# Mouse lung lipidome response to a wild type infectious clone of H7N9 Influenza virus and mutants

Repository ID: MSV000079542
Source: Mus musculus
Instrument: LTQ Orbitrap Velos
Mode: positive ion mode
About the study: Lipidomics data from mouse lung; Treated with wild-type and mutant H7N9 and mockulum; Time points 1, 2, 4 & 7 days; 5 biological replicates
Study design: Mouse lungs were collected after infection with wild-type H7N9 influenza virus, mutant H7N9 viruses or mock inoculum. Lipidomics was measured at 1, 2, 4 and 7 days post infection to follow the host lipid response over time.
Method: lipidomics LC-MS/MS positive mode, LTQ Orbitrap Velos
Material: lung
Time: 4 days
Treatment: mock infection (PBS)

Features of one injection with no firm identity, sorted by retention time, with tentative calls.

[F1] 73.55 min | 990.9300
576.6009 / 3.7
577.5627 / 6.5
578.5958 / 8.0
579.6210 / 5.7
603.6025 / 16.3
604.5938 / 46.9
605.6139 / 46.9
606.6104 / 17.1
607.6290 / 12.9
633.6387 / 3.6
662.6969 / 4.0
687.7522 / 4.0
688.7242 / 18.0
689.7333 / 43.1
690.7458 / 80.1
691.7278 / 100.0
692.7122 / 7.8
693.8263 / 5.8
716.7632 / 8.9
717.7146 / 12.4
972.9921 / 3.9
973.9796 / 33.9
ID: Ion formula probably C63H122NO6+. What was isolated is the M+2 isotope of that ion.

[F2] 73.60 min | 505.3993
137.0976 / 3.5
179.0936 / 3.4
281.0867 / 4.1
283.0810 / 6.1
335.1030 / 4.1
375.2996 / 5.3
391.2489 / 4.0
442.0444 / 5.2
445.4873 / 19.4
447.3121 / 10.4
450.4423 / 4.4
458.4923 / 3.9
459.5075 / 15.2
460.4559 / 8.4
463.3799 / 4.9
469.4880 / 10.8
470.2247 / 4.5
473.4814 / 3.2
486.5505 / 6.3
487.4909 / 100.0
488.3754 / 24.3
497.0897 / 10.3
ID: Ion formula probably C30H53N2O4+. Much of the strong signal is not assigned to this ion.

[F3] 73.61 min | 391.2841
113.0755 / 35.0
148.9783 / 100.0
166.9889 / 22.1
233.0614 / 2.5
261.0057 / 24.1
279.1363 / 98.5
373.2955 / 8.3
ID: Ion formula probably C24H39O4+. This scan alone may not settle the call. Much of the strong signal is not assigned to this ion.

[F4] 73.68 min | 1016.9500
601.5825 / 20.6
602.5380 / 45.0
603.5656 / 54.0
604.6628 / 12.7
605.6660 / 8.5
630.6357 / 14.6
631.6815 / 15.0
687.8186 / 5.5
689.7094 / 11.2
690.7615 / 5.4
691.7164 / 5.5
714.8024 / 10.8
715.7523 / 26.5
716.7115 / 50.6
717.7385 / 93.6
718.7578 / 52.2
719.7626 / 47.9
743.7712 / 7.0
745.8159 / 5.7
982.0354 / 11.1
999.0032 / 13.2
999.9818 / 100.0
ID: Ion formula probably C65H124NO6+. What was isolated is the M+2 isotope of that ion.

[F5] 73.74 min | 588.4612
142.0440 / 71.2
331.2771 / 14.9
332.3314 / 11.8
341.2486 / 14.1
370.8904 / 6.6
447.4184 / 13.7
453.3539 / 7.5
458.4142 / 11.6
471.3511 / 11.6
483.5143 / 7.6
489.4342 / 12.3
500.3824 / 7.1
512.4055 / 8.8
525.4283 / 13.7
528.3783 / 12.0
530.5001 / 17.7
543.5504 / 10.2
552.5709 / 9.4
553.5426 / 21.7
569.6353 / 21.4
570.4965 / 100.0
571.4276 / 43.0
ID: Ion formula probably C36H62NO5+. This scan alone may not settle the call.

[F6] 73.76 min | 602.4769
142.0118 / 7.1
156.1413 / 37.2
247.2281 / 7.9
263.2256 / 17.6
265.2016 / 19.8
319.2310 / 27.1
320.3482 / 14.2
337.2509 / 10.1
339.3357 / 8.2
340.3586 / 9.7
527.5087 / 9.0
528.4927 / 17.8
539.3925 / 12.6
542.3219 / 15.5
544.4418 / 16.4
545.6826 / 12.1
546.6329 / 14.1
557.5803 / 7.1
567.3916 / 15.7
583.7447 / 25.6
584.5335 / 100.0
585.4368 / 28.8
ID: Ion formula probably C37H64NO5+. This scan alone may not settle the call.

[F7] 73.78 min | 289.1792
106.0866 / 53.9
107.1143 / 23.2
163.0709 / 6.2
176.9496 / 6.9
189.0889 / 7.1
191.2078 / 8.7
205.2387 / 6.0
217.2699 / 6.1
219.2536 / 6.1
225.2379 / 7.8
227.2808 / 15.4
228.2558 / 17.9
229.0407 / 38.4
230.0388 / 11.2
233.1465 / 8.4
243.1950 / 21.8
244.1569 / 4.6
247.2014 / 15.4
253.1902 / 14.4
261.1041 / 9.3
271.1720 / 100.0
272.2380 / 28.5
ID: Ion formula probably C18H25O3+. Much of the strong signal is not assigned to this ion.

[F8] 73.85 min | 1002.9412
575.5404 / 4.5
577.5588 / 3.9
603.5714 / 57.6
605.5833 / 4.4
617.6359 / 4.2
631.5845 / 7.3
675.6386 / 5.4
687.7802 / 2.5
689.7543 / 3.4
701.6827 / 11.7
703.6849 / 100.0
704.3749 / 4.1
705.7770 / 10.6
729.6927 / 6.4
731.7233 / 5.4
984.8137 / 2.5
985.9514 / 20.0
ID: Ion formula probably C64H124NO6+.
Peak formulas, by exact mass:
  575.5404: C38H71O3+
  603.5714: C40H75O3+
  631.5845: C38H79O6+
  701.6827: C47H89O3+

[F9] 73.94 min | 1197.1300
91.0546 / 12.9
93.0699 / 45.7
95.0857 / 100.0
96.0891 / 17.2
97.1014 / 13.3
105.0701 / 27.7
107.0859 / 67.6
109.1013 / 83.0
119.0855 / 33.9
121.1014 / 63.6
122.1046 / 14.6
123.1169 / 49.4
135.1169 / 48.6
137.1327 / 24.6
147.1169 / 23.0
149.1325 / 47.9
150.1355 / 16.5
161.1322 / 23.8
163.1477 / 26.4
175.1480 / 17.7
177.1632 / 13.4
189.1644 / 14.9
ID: Small ions: 163.1477 C12H19+, 161.1322 C12H17+, 149.1325 C11H17+, 147.1169 C11H15+, 137.1327 C10H17+, 135.1169 C10H15+, 123.1169 C9H15+, 121.1014 C9H13+, 119.0855 C9H11+, 109.1013 C8H13+, 107.0859 C8H11+, 105.0701 C8H9+, 97.1014 C7H13+, 95.0857 C7H11+, 93.0699 C7H9+, 91.0546 C7H7+.

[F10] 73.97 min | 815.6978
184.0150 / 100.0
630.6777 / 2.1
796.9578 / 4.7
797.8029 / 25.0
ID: Ion formula probably C47H96N2O6P+.
Peak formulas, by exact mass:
  184.0150: C7H7NO3P+

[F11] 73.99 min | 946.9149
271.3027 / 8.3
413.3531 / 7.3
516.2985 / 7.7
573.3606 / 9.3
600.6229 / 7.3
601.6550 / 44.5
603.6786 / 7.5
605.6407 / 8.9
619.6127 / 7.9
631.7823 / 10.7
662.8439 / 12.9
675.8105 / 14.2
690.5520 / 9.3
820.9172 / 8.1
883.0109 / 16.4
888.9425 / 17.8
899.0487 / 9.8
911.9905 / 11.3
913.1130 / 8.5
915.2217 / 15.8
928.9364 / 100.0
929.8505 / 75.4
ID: Ion formula probably C61H120NO5+. This scan alone may not settle the call.

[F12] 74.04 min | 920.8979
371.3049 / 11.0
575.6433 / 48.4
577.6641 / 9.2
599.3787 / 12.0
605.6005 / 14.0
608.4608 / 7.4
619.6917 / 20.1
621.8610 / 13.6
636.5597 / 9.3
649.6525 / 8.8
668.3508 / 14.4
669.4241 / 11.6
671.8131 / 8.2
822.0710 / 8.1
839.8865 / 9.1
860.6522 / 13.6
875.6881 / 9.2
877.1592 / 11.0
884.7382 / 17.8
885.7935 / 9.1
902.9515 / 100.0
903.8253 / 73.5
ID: Ion formula probably C59H118NO5+. This scan alone may not settle the call.

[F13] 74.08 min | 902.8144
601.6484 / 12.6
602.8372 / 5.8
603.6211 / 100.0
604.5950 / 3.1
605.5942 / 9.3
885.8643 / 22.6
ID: Ion formula C57H108NO6+; adduct and structure open. This scan alone may not settle the call.

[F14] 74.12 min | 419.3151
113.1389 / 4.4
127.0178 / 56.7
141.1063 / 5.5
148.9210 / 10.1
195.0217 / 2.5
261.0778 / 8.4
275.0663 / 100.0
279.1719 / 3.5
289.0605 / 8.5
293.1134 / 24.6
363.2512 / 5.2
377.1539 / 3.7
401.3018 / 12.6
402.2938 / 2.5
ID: Ion formula C26H43O4+; adduct and structure open. This scan alone may not settle the call. Much of the strong signal is not assigned to this ion.

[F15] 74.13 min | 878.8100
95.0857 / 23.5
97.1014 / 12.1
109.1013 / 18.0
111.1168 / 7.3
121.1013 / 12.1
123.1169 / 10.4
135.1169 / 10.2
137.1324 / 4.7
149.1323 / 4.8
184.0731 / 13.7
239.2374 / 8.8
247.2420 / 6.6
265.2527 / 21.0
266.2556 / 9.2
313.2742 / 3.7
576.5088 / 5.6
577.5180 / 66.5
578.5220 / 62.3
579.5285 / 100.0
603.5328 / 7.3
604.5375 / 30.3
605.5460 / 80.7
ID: Ion formula C55H108NO6+; adduct and structure open.

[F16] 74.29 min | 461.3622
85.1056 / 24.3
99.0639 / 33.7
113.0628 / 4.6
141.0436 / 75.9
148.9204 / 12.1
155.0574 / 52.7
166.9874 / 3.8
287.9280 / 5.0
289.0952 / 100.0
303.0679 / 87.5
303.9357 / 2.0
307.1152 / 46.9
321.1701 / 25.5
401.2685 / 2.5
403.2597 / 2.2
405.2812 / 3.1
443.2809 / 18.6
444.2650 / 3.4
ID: Ion formula C29H49O4+; adduct and structure open. This scan alone may not settle the call. Much of the strong signal is not assigned to this ion.

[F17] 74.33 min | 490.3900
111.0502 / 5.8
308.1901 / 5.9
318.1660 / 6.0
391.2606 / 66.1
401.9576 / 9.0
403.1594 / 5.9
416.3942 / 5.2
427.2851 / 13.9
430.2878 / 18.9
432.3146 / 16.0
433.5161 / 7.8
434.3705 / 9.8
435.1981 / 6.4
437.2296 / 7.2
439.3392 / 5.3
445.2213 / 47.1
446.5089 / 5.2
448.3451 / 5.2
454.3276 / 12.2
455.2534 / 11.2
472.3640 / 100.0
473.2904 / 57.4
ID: Ion formula probably C30H52NO4+. This scan alone may not settle the call. Much of the strong signal is not assigned to this ion.

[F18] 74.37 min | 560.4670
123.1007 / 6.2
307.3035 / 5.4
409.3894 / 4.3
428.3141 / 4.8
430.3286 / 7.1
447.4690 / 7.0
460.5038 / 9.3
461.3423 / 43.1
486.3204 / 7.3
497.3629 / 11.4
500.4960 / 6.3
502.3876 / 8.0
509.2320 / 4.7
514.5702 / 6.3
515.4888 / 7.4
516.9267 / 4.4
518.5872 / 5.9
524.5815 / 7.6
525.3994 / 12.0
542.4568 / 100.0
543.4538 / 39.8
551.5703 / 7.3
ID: Ion formula probably C35H62NO4+.

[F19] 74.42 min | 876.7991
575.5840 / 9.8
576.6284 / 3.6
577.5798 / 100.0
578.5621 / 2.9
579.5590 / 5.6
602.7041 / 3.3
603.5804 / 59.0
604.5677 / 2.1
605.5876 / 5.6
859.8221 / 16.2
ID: Ion formula C55H106NO6+; adduct and structure open. Likely class: Glycerolipids. This scan alone may not settle the call.

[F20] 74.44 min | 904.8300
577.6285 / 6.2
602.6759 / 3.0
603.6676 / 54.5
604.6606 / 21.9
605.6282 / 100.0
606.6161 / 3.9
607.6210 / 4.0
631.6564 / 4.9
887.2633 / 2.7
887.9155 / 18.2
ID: Ion formula C57H110NO6+; adduct and structure open. This scan alone may not settle the call.

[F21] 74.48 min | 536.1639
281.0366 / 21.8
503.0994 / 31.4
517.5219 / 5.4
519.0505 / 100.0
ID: Reads as siloxane background ion. This scan alone may not settle the call.

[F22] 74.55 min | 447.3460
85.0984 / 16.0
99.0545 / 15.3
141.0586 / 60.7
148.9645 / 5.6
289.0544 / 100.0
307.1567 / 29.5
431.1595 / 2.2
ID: Ion formula probably C28H47O4+. Much of the strong signal is not assigned to this ion.
